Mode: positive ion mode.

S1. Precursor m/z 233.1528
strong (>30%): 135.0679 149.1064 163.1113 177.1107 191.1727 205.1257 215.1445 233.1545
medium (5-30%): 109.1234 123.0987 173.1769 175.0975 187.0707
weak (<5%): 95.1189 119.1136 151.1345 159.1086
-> Tentative composition C15H21O2+. Some main peaks are unassigned, so the spectrum may be mixed. RT = 11.0 min

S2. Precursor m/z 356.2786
strong (>30%): 121.0645 [C8H9O+] 165.0906 [C10H13O2+ (loss of C10H25NO2)] 227.1274 [C12H19O4+ (loss of C8H19N)]
medium (5-30%): 133.0856 139.0749 [C8H11O2+] 149.0594 [C9H9O2+] 150.0627 209.1171 233.1173 234.1200 320.2528
weak (<5%): 109.1003 206.1255 231.0773 338.3031
-> Tentatively CC(C)(C)CC(C)(C)c1ccc(OCCOCCOCCO)cc1 (C20H34O4, [M+NH4]+). RT = 11.8 min.
Chance of each structure for C20H34O4 [M+NH4]+: CC(C)(C)CC(C)(C)c1ccc(OCCOCCOCCO)cc1, p=50%; CCCCCC(C)(C)c1ccc(OCCOCCOCCO)cc1, p=6%; none of these, p=44%

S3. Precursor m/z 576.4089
strong (>30%): 133.0856 [C6H13O3+] 165.0907 [C10H13O2+] 277.2155 [C18H29O2+] 278.2187
medium (5-30%): 121.0645 [C8H9O+] 122.0681 131.0701 [C6H11O3+] 134.0889 147.0802 [C10H11O+] 166.0935 177.1117 [C8H17O4+] 178.1149 209.1163 [C12H17O3+] 210.1198 233.1895 [C16H25O+] 234.1927 448.2597 560.3841
weak (<5%): 148.0833 168.1109 191.1059 [C12H15O2+] 221.1361 259.2045 [C18H27O+] 260.2066 321.2382 322.2487 360.2059 447.2559
-> [M+NH4]+ of C30H54O9; a weak lead is Anapoe-X-114, CC(C)(C)CC(C)(C)c1ccc(OCCOCCOCCOCCOCCOCCOCCOCCO)cc1 or something close to it. RT = 10.9 min.
Chance of each structure for C30H54O9 [M+NH4]+: Anapoe-X-114, CC(C)(C)CC(C)(C)c1ccc(OCCOCCOCCOCCOCCOCCOCCOCCO)cc1, p=47%; CCCCCCCCc1ccc(OCCOCCOCCOCCOCCOCCOCCOCCO)cc1, p=8%; none of these, p=45%

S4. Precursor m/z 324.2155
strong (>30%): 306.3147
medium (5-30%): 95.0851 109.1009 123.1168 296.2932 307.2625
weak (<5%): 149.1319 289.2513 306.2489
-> Tentative composition C18H30NO4+. Some main peaks are unassigned, so the spectrum may be mixed. RT = 11.5 min

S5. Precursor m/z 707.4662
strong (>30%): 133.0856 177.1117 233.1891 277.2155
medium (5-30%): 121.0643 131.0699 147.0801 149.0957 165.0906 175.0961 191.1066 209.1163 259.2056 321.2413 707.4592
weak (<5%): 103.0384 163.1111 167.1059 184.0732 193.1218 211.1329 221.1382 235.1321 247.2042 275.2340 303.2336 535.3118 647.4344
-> Low-mass fragments fit 149.0957 C10H13O+, 133.0856 C6H13O3+, 131.0699 C6H11O3+, 121.0643 C8H9O+. Possible markers: 133.0856 (polyethylene glycol unit). Candidate ion formulas, none certain: C35H67N2O12+ (97% of fragment height). RT = 11.3 min

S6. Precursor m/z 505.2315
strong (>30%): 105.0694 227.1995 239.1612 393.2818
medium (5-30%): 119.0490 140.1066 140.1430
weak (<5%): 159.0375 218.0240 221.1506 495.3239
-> Low-mass fragments fit 140.1430 C9H18N+, 140.1066 C8H14NO+, 105.0694 C8H9+. RT = 11.6 min

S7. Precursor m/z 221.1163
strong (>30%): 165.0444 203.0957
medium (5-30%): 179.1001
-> Composition C13H17O3+; not identified further. This scan alone may not settle the call. Some main peaks are unassigned, so the spectrum may be mixed. RT = 11.4 min

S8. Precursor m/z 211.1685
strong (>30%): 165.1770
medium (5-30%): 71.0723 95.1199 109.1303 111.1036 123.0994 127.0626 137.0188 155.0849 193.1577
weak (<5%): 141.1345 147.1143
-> Tentative composition C13H23O2+. Some main peaks are unassigned, so the spectrum may be mixed. RT = 11.2 min

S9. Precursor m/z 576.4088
strong (>30%): 133.0856 [C6H13O3+] 165.0907 [C10H13O2+] 177.1117 [C8H17O4+] 233.1891 [C16H25O+] 277.2155 [C18H29O2+] 278.2188
medium (5-30%): 121.0643 [C8H9O+] 134.0887 147.0800 [C10H11O+] 148.0835 166.0938 178.1142 209.1170 [C12H17O3+] 234.1925 260.2080 322.2455 447.2609 448.2612 560.3851
weak (<5%): 90.0627 109.1007 122.0677 131.0696 [C6H11O3+] 149.0954 167.1075 192.1099 210.1193 221.1387 [C10H21O5+] 222.1446 259.2030 321.2427
-> [M+NH4]+ of C30H54O9; a weak lead is Anapoe-X-114, CC(C)(C)CC(C)(C)c1ccc(OCCOCCOCCOCCOCCOCCOCCOCCO)cc1 or something close to it. RT = 12.1 min.
Chance of each structure for C30H54O9 [M+NH4]+: Anapoe-X-114, CC(C)(C)CC(C)(C)c1ccc(OCCOCCOCCOCCOCCOCCOCCOCCO)cc1, p=47%; CCCCCCCCc1ccc(OCCOCCOCCOCCOCCOCCOCCOCCO)cc1, p=8%; none of these, p=45%

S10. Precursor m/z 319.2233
strong (>30%): 221.1506 [C12H22NaO2+ (loss of C6H10O)] 249.1454 [C13H22NaO3+ (loss of C5H10)] 319.2237 [precursor]
medium (5-30%): 179.0674 [C8H12NaO3+ (loss of C10H20)]
weak (<5%): 149.0596 165.0907 167.0673 [C7H12NaO3+ (loss of C11H20)] 291.2289 [C17H32NaO2+ (loss of CO)]
-> Tentative composition C18H32NaO3+. This scan alone may not settle the call. RT = 11.7 min

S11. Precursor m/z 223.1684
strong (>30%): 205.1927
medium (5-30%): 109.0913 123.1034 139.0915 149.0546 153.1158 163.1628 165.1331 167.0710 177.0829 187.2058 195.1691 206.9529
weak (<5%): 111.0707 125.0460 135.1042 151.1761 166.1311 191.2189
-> Composition C14H23O2+; not identified further. This scan alone may not settle the call. RT = 11.1 min

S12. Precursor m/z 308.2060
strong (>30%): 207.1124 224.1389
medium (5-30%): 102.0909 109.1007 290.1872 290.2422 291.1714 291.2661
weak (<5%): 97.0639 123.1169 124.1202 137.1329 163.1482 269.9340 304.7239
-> Low-mass fragments fit 102.0909 C5H12NO+. RT = 11.0 min

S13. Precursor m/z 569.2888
strong (>30%): 135.0801 [C9H11O+]
medium (5-30%): 107.0487 [C7H7O+] 133.0645 [C9H9O+] 173.0957 [C12H13O+] 285.1478 [C18H21O3+] 325.1790 [C21H25O3+]
weak (<5%): 133.0857 191.1063
-> [M+H]+ of C36H40O6; a weak lead is CC(C)(c1ccc(O)cc1)c1ccc(OCC(O)COc2ccc(C(C)(C)c3ccc(OCC4CO4)cc3)cc2)cc1 or something close to it. Likely class: Benzene and substituted derivatives. RT = 11.8 min.
Chance of each structure for C36H40O6 [M+H]+: CC1(C)c2ccc(cc2)OCC(O)COc2ccc(cc2)C(C)(C)c2ccc(cc2)OCC(O)COc2ccc1cc2, p=30%; CC(C)(c1ccc(O)cc1)c1ccc(OCC(O)COc2ccc(C(C)(C)c3ccc(OCC4CO4)cc3)cc2)cc1, p=25%; none of these, p=45%

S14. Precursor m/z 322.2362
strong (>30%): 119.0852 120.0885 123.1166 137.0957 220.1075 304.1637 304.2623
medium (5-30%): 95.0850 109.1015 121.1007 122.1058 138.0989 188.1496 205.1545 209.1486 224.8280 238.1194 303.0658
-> Tentative composition C19H32NO3+. RT = 11.7 min

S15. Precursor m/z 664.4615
strong (>30%): 133.0856 [C6H13O3+] 233.1893 [C16H25O+] 234.1927 277.2155 [C18H29O2+] 278.2187
medium (5-30%): 121.0644 [C8H9O+] 122.0679 131.0699 [C6H11O3+] 134.0889 147.0800 [C10H11O+] 148.0833 165.0906 [C10H13O2+] 166.0939 177.1117 [C8H17O4+] 178.1150 191.1065 [C12H15O2+] 209.1166 [C12H17O3+] 259.2051 [C18H27O+] 260.2083
weak (<5%): 149.0956 [C10H13O+] 167.1065 175.0962 192.1095 210.1205 221.1373 321.2415 [C20H33O3+] 322.2455
-> [M+NH4]+ of C34H62O11; a weak lead is Oxtoxynol-10, CC(C)(C)CC(C)(C)c1ccc(OCCOCCOCCOCCOCCOCCOCCOCCOCCOCCO)cc1 or something close to it. Likely class: Benzene and substituted derivatives. RT = 11.9 min.
Chance of each structure for C34H62O11 [M+NH4]+: Oxtoxynol-10, CC(C)(C)CC(C)(C)c1ccc(OCCOCCOCCOCCOCCOCCOCCOCCOCCOCCO)cc1, p=36%; CCCCCCCCc1ccc(OCCOCCOCCOCCOCCOCCOCCOCCOCCOCCO)cc1, p=8%; CCCCCC(C)(C)c1ccc(OCCOCCOCCOCCOCCOCCOCCOCCOCCOCCO)cc1, p=5%; none of these, p=51%

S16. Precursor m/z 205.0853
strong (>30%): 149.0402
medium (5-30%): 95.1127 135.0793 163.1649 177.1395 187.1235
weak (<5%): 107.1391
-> Tentative composition C12H13O3+. This scan alone may not settle the call. Some main peaks are unassigned, so the spectrum may be mixed. RT = 11.9 min

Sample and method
Sample origin: Homo sapiens
Mass spectrometer: LTQ Orbitrap Velos
Preparation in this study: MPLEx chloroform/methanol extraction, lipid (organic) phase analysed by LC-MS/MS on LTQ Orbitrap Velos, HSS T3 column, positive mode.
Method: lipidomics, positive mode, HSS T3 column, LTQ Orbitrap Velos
Extract: MPLEx chloroform phase (lipids)
Material: primary human microvascular endothelial cells
Time: 0 h
Treatment: icMERS-CoV infection
Data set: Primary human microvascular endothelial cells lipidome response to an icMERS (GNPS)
